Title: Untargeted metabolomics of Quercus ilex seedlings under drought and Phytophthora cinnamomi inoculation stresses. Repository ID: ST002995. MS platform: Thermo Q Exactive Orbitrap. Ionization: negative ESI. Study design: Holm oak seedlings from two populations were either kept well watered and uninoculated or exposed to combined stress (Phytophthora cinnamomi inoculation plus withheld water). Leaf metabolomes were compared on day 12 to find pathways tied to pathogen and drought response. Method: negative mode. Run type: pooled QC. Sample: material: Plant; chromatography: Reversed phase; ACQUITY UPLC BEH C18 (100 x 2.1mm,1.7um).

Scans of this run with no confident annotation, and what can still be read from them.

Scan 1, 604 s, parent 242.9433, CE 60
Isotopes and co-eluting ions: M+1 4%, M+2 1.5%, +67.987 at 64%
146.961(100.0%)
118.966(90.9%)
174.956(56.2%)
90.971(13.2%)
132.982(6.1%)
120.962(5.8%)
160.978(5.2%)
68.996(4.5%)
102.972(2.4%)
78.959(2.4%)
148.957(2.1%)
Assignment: Reads as inorganic or metal-containing ion. Estimated probability 0.80.

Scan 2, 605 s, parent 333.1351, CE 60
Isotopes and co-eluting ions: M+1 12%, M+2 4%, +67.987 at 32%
96.960(100.0%) = HO4S-
265.148(41.6%) = C12H25O4S- loss of CHNaO2
79.957(8.0%)
Assignment: [M-H+HCOONa]- of C12H26O4S; probably Dodecyl sulfate, CCCCCCCCCCCCOS(=O)(=O)O or a near isomer. Another ion of the same compound would help confirm this. Estimated probability 0.74.

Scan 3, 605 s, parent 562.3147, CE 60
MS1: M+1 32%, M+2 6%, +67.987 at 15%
277.217(100.0%) = C18H29O2-
78.959(18.0%) = O3P-
278.221(9.7%)
242.080(2.5%)
168.042(2.2%)
Assignment: Ion C27H49NO9P-, likely [M+HCOO]- of C26H48NO7P; structure open. Estimated probability 0.91.

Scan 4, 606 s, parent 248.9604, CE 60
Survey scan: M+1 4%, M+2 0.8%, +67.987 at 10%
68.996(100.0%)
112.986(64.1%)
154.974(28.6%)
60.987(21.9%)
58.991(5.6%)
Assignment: Reads as inorganic or metal-containing ion. Estimated probability 0.80.

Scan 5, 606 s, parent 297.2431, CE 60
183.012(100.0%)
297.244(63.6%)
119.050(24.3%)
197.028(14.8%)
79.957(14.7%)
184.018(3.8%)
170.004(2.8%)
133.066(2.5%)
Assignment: Ion C18H33O3-, likely [M-H]- of C18H34O3; structure open. The spectrum may be mixed.

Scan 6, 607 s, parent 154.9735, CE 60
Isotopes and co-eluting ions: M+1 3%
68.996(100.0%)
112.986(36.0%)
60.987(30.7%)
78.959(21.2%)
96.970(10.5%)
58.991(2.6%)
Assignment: Reads as inorganic or metal-containing ion. Estimated probability 0.80.

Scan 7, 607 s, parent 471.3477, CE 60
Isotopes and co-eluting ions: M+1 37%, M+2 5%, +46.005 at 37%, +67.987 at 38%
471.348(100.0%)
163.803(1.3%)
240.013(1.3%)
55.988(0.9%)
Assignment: Best ion formula, uncertain: C30H47O4-.

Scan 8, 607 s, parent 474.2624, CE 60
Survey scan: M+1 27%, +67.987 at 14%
277.217(100.0%) = C18H29O2-
78.959(18.7%) = O3P-
278.221(7.1%)
273.956(2.8%)
358.729(2.7%)
232.166(2.3%)
Assignment: Likely the lipid LPE 18:3 (C23H42NO7P, [M-H]-). Estimated probability 0.72.

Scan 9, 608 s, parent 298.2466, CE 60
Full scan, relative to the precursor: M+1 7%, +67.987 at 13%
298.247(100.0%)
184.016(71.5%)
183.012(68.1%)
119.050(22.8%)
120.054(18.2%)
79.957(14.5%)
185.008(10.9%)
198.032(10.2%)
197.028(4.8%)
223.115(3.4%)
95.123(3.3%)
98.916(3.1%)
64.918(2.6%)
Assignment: Ion formula C18H33O3-; adduct and structure open. What was isolated is the M+1 isotope of that ion.

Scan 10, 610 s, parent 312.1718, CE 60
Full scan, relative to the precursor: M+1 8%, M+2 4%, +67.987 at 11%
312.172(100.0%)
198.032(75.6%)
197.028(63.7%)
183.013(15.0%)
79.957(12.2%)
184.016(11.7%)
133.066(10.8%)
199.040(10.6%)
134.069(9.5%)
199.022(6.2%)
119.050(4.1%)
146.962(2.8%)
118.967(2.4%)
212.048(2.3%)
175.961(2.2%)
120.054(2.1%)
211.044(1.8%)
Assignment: Ion formula C17H27O3S-; adduct and structure open. What was isolated is the M+1 isotope of that ion.

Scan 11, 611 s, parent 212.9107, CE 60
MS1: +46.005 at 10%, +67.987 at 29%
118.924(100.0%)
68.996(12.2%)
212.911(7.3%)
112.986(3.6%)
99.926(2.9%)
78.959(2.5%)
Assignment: Reads as inorganic or metal-containing ion. Estimated probability 0.80.

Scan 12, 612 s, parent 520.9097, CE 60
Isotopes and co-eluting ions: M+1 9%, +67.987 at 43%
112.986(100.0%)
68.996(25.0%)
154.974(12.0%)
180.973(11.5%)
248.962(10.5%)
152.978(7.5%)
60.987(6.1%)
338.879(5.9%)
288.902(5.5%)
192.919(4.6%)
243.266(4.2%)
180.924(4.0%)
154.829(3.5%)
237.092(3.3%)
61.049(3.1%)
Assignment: Reads as inorganic or metal-containing ion. Estimated probability 0.80.

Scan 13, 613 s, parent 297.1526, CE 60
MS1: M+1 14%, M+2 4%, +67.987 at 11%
183.012(100.0%) = C8H7O3S-
297.153(65.7%) = precursor
184.020(19.4%) = C8H8O3S-•
119.050(18.2%) = C8H7O-
197.028(13.9%) = C9H9O3S-
79.957(12.4%)
133.066(2.6%)
Assignment: [M-H]- of C16H26O3S; a weak lead is 4-decan-3-ylbenzenesulfonic acid, CCCCCCCC(CC)c1ccc(S(=O)(=O)O)cc1 or something close to it. Class: Benzene and substituted derivatives. Estimated probability 0.51.
Ranked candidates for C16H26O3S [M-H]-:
  4-decan-3-ylbenzenesulfonic acid, CCCCCCCC(CC)c1ccc(S(=O)(=O)O)cc1: 0.26
  4-decan-5-ylbenzenesulfonic acid, CCCCCC(CCCC)c1ccc(S(=O)(=O)O)cc1: 0.13
  C10-LAS, CCCCCCC(CCC)c1ccc(S(=O)(=O)O)cc1: 0.10
  4-decan-2-ylbenzenesulfonic acid, CCCCCCCCC(C)c1ccc(S(=O)(=O)O)cc1: 0.09
  other: 0.42

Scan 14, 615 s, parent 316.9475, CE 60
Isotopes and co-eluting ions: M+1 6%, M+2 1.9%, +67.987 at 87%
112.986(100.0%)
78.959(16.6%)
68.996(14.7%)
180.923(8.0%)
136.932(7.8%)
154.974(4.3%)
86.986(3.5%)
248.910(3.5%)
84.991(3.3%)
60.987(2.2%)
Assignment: Reads as inorganic or metal-containing ion. Estimated probability 0.80.

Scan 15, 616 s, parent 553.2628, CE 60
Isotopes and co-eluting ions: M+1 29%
68.996(100.0%) = CH2NaO2-
112.986(42.7%) = C2H2NaO4-
Assignment: Best ion formula, uncertain: C26H42NaO11-. Another ion of the same compound would help confirm this. Estimated probability 0.72.

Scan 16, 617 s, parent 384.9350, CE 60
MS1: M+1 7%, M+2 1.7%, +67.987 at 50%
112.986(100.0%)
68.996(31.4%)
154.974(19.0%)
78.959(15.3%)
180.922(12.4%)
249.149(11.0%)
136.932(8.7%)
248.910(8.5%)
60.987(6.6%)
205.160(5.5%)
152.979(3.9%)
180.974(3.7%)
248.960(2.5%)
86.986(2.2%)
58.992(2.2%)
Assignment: Reads as inorganic or metal-containing ion. Estimated probability 0.80.
